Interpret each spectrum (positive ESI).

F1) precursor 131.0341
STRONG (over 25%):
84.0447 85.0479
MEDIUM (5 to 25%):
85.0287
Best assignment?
Likely formula C5H6O4 ([M+H]+, ion C5H7O4+). Much of the strong signal is not assigned to this ion. tR 81 s.

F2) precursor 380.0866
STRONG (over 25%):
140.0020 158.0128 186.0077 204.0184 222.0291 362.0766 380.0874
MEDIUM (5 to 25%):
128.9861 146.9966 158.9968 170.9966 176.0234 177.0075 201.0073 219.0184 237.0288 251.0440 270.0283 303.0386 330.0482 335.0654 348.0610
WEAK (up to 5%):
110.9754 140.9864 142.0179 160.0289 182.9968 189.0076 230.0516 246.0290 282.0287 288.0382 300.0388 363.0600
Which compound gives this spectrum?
Reads as metal adduct ion. This scan alone may not settle the call. tR 83 s.

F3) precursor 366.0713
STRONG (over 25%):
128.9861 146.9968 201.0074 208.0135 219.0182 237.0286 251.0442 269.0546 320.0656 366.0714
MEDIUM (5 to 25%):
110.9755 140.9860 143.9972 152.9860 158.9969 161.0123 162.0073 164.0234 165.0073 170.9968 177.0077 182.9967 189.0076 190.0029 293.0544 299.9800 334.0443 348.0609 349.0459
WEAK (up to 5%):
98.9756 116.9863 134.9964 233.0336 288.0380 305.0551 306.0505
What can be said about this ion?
Reads as metal adduct ion. tR 88 s.

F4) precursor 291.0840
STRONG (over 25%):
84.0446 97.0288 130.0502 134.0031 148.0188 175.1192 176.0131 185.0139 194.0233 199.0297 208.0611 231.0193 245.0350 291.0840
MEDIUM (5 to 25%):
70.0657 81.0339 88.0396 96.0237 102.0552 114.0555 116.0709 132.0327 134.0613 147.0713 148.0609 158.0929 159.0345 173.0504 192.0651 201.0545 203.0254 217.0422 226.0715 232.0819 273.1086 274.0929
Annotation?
Fragments with one fitting formula: 130.0502 C5H8NO3+, 116.0709 C5H10NO2+, 114.0555 C5H8NO2+, 102.0552 C4H8NO2+, 97.0288 C5H5O2+, 88.0396 C3H6NO2+, 84.0446 C4H6NO+, 81.0339 C5H5O+, 70.0657 C4H8N+. tR 85 s.

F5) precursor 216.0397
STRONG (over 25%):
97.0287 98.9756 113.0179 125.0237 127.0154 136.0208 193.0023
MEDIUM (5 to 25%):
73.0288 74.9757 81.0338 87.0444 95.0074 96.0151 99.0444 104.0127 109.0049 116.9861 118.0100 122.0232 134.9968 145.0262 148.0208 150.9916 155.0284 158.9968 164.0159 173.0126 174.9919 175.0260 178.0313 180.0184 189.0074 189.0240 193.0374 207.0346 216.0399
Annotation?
Mass differences fit 2 H2O to 180.0184. Fragments with one fitting formula: 125.0237 C6H5O3+, 97.0287 C5H5O2+, 81.0338 C5H5O+, 73.0288 C3H5O2+. tR 94 s.

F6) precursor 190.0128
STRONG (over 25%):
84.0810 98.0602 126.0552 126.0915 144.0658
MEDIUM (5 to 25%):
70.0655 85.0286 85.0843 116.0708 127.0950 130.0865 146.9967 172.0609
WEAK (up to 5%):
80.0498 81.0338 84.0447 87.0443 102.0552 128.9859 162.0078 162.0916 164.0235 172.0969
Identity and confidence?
The ion is C5H5KN5O+. This ion alone may not settle the call. Much of the strong signal is not assigned to this ion. tR 85 s.

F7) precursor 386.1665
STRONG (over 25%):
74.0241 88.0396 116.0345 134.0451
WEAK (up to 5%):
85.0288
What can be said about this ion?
Fragments with one fitting formula: 116.0345 C4H6NO3+, 88.0396 C3H6NO2+, 74.0241 C2H4NO2+. tR 87 s.

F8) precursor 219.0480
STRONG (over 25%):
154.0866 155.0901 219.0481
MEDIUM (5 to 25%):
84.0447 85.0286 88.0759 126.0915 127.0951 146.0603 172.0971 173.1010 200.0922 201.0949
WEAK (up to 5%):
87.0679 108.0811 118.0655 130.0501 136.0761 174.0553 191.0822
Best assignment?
Tentative composition C6H12NaO7+. This spectrum alone may not be enough to confirm it. Much of the strong signal is not assigned to this ion. tR 91 s.

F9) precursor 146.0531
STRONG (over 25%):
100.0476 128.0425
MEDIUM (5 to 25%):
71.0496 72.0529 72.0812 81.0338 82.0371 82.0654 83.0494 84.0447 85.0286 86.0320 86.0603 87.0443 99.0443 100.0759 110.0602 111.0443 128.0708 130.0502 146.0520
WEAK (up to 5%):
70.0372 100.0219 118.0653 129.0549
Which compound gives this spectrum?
The ion is C6H9O4+. The selected precursor is its M+1 isotope peak. tR 90 s.

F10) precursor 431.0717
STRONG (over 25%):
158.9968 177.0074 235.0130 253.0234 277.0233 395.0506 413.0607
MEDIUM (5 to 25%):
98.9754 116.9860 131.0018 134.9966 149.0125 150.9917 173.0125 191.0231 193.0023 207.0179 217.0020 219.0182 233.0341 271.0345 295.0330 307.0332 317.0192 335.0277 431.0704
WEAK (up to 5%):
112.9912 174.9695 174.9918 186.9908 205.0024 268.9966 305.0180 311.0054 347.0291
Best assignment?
Mass differences fit H2O to 413.0607, 2 H2O to 395.0506. tR 91 s.

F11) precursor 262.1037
STRONG (over 25%):
84.0447 [C4H6NO+ loss of C5H10N2O5] 87.0555 [C3H7N2O+ loss of C6H9NO5] 133.0610 [C4H9N2O3+ (*NC(CC(N)=O)C(=O)O)]
MEDIUM (5 to 25%):
74.0240 [C2H4NO2+ loss of C7H12N2O4] 88.0395 [C3H6NO2+ loss of C6H10N2O4] 116.0344 [C4H6NO3+ (*C(CC(N)=O)C(=O)O)] 130.0501 [C5H8NO3+ (*C(=O)CCC(N)C(=O)O)] 180.0659 182.0452 [C8H8NO4+ loss of CH8N2O2] 262.1057 [C9H16N3O6+ precursor]
WEAK (up to 5%):
81.0337 97.0285 [C5H5O2+ loss of C4H11N3O4] 199.0717 [C8H11N2O4+ loss of CH5NO2] 216.0869 226.0714 245.0775 [C9H13N2O6+ loss of NH3]
Annotation?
Likely gamma-Glutamylasparagine, NC(=O)CC(NC(=O)CCC(N)C(=O)O)C(=O)O (C9H15N3O6, [M+H]+). Likely class: Carboxylic acids and derivatives. tR 90 s.
Ranked candidates for C9H15N3O6 [M+H]+: gamma-Glutamylasparagine, NC(=O)CC(NC(=O)CCC(N)C(=O)O)C(=O)O, p=0.71; glu-asn, NC(=O)CC(NC(=O)C(N)CCC(=O)O)C(=O)O, p=0.03; none of these, p=0.26

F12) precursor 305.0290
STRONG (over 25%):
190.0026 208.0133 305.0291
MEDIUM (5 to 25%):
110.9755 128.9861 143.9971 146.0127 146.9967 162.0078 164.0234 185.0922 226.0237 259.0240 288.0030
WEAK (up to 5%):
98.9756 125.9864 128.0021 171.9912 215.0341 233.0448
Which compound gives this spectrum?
Reads as metal adduct ion. tR 87 s.

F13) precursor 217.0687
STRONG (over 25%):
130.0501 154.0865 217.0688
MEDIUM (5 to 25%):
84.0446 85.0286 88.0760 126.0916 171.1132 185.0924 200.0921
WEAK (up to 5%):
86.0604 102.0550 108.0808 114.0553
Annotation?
Tentative composition C7H14NaO6+. This scan alone may not settle the call. Much of the strong signal is not assigned to this ion. tR 91 s.

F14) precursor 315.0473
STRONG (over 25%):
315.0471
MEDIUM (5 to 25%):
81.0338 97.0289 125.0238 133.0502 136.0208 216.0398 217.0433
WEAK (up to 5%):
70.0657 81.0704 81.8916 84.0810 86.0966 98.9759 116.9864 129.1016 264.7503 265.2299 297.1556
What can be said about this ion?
Fragments with one fitting formula: 125.0238 C6H5O3+, 97.0289 C5H5O2+, 86.0966 C5H12N+, 84.0810 C5H10N+, 81.0704 C6H9+, 81.0338 C5H5O+, 70.0657 C4H8N+. tR 90 s.

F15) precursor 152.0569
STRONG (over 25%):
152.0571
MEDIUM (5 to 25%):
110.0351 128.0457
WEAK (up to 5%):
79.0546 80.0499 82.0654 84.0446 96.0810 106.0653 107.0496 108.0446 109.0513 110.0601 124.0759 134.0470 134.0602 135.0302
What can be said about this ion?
The ion is C5H6N5O+. tR 83 s.

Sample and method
Organism or sample type: Solanum lycopersicum
Acquired on: Q Exactive
Preparation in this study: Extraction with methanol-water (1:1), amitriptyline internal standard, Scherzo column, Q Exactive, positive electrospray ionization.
Material: Core
Method: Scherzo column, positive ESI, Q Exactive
Extract: methanol-water (1:1)
Study: Tomato Endophyte Positive Mode
